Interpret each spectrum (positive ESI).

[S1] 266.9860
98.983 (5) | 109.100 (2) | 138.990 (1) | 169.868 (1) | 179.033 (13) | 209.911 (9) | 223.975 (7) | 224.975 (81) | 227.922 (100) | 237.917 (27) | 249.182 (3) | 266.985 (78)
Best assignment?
Likely inorganic or metal-containing ion. RT 2.2 min.

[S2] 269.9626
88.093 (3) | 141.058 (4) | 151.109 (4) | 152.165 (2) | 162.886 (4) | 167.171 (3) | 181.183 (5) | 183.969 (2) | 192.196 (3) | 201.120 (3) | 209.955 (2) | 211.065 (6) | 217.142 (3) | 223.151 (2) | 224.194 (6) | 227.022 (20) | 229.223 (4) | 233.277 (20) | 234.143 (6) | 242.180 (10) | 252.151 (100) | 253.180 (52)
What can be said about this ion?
Likely inorganic or metal-containing ion. A better scan would help confirm this. RT 2.3 min.

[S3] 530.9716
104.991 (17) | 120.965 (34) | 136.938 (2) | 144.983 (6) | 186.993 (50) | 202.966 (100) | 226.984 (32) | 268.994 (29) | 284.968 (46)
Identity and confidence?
Likely inorganic or metal-containing ion. RT 3.3 min.

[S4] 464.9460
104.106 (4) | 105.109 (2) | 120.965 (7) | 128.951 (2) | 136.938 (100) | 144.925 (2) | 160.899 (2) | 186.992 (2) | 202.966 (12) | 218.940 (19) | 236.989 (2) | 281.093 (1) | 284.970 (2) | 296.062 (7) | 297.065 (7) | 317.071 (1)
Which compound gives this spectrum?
Likely inorganic or metal-containing ion. RT 3.3 min.

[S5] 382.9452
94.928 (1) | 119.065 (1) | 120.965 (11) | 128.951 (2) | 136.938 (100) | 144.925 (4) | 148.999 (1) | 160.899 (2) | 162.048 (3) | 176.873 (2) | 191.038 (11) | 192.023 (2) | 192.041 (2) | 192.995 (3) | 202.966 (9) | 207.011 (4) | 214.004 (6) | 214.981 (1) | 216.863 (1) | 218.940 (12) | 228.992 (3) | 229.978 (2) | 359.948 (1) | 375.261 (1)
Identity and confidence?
Likely inorganic or metal-containing ion. RT 3.3 min.

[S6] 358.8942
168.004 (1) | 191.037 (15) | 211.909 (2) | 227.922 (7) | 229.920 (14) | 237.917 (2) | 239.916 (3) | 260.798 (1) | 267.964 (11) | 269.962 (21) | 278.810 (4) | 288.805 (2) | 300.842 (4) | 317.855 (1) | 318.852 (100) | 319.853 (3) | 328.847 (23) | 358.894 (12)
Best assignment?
Likely inorganic or metal-containing ion. RT 4.0 min.

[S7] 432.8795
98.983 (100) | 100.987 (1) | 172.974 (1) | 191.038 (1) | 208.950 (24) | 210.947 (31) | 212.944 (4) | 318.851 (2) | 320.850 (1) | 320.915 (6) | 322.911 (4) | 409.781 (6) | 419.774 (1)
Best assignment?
Likely inorganic or metal-containing ion. RT 4.3 min.

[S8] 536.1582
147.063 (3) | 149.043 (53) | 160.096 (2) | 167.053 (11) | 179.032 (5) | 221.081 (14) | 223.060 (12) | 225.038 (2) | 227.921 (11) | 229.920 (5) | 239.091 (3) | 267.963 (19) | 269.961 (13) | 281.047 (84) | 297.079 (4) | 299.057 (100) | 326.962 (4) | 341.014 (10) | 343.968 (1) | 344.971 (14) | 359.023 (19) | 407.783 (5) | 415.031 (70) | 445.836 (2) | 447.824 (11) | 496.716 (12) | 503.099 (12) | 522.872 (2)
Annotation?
Likely siloxane background ion. RT 4.3 min.

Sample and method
Sample origin: Homo sapiens
Acquired on: LTQ Orbitrap Velos
Extract: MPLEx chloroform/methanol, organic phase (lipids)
Treatment: mock infection
Method: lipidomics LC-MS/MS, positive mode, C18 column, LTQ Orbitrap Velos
Material: cultured lung cells, lipid extract
Time: 12 h
Strain: Calu-3
Study: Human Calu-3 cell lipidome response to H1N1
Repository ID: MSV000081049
